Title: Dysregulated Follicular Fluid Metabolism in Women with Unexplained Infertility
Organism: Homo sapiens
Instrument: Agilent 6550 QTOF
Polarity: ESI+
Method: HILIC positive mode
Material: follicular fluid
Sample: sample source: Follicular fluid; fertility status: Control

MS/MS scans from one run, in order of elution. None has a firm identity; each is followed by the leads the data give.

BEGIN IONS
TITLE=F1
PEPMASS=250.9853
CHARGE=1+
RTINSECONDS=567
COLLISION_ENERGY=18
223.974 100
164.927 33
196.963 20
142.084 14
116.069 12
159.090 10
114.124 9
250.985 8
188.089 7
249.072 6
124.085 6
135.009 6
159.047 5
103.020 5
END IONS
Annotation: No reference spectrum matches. No formula scored well. Precursor loses HCN to 223.974.

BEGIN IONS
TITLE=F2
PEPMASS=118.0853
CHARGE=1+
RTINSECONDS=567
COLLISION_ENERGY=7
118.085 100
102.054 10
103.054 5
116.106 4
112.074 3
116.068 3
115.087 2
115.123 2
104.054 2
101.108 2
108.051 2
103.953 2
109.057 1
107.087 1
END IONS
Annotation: Composition C5H12NO2+; not identified further. A better scan would help confirm this.

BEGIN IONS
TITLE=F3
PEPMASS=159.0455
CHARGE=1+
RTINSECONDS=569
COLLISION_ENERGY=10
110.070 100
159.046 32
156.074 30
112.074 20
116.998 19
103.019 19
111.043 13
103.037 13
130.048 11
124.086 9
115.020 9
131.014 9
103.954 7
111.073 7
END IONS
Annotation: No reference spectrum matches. No formula scored well. Precursor loses C3H6 to 116.998, CH4S to 111.043. By mass alone: 110.070 C5H8N3+. Commonly read as 110.070 (histidine immonium), though other structures fit.

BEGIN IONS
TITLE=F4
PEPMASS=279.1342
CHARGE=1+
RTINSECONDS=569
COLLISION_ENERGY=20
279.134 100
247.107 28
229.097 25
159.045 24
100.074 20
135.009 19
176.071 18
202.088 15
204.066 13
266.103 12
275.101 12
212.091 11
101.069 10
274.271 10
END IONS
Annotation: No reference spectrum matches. No formula scored well. Precursor loses CH4O to 247.107. By mass alone: 101.069 C4H9N2O+.

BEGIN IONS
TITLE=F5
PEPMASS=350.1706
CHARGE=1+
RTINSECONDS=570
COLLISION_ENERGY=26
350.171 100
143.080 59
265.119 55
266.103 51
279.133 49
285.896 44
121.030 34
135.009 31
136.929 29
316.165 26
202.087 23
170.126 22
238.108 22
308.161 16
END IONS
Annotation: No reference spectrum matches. No formula scored well. Precursor loses C2H2O to 308.161. By mass alone: 143.080 C6H11N2O2+.

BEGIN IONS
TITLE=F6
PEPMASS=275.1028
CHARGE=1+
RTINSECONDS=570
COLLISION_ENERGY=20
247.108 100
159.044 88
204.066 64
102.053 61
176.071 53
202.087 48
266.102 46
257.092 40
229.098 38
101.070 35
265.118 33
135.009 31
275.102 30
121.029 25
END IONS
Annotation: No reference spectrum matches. No formula scored well. Precursor loses H2O to 257.092, CO to 247.108, CH2O2 to 229.098. By mass alone: 101.070 C4H9N2O+.

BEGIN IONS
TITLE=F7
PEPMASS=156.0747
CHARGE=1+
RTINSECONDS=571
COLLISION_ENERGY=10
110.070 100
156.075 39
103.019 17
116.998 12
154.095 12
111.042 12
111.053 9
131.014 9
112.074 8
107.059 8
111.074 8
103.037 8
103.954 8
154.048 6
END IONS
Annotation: [M+H]+ of C6H9N3O2, probably histidine, NC(Cc1c[nH]cn1)C(=O)O. Class: Carboxylic acids and derivatives. A better scan would help confirm this. Confidence 0.86.
Structure candidates for C6H9N3O2 [M+H]+, most likely first: histidine, NC(Cc1c[nH]cn1)C(=O)O (0.86); something else (0.14)
Peaks: 110.070 C5H8N3+ histidine immonium; 111.053 C5H7N2O+ (loss of CH3NO); 156.075 precursor

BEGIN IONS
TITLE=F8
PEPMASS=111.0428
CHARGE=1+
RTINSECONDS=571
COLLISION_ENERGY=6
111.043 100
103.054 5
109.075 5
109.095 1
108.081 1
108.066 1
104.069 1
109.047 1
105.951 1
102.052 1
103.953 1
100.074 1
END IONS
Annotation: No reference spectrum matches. No formula scored well.

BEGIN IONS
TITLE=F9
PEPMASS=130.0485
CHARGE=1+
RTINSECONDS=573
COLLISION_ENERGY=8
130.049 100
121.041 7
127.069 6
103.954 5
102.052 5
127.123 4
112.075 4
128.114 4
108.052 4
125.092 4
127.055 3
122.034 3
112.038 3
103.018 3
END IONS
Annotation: Ion formula probably C5H8NO3+.

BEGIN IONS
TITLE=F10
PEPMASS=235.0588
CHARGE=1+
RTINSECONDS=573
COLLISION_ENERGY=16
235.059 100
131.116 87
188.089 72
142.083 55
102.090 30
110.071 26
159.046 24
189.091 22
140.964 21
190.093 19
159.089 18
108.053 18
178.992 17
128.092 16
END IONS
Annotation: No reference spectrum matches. No formula scored well.

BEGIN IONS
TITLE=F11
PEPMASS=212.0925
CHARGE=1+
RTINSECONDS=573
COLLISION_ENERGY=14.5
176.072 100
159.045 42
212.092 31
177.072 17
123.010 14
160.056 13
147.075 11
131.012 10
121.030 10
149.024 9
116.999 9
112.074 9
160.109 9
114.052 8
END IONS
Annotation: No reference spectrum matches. Tentative formulas, best first: C7H18NO4S+ (41% of fragment height). Precursor loses 2 H2O to 176.072.

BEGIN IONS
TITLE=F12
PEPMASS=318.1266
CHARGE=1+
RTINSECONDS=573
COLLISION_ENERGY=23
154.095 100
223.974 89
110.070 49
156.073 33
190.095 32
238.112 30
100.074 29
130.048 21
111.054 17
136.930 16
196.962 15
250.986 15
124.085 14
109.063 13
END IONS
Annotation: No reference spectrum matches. No formula scored well. By mass alone: 154.095 C7H12N3O+, 111.054 C5H7N2O+, 110.070 C5H8N3+. Commonly read as 110.070 (histidine immonium), though other structures fit.

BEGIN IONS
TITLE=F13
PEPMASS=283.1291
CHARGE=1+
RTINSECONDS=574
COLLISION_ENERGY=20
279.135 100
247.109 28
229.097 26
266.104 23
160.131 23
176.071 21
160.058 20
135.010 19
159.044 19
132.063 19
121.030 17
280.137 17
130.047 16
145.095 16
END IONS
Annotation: Ion formula probably C10H23N2O5S+. A better scan would help confirm this.

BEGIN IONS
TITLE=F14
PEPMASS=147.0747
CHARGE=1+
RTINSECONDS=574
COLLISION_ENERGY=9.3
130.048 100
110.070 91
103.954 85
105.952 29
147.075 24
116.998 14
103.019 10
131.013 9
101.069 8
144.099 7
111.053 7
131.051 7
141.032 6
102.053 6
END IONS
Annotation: Ion formula probably C5H11N2O3+. Another ion of the same compound would help confirm this.

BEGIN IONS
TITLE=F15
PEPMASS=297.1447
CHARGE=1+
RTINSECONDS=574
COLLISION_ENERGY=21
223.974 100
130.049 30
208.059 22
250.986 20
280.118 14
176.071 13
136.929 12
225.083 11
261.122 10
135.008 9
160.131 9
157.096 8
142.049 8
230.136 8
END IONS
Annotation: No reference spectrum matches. No formula scored well. Precursor loses NH3 to 280.118. By mass alone: 142.049 C6H8NO3+, 130.049 C5H8NO3+.
